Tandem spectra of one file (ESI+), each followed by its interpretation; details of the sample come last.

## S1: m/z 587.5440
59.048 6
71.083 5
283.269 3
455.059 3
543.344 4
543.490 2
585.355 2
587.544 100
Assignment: Best ion formula, uncertain: C36H72N2NaO2+. Another ion of the same compound would help confirm this. It comes off at 5.9 min.

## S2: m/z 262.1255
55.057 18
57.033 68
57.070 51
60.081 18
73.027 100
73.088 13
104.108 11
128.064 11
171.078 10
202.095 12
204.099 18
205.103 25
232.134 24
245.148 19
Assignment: By mass alone: 104.108 C5H14NO+, 73.027 C3H5O2+, 60.081 C3H10N+, 57.070 C4H9+, 57.033 C3H5O+. It comes off at 5.9 min.

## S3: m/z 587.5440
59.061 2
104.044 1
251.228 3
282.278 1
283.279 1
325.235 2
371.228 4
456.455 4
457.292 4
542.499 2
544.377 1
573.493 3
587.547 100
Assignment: Composition C36H72N2NaO2+; not identified further. Another ion of the same compound would help confirm this. It comes off at 5.9 min.

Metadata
The study covers: Scopulariopsis sp, Beauveria sp.
Mass spectrometer: 6545 Quadrupole Time-of-Flight
Strain: CMB-F169
Extract: ethyl acetate
Material: fungal culture extract
Project: FISH LIBRARY Lipodepsipeptides
MassIVE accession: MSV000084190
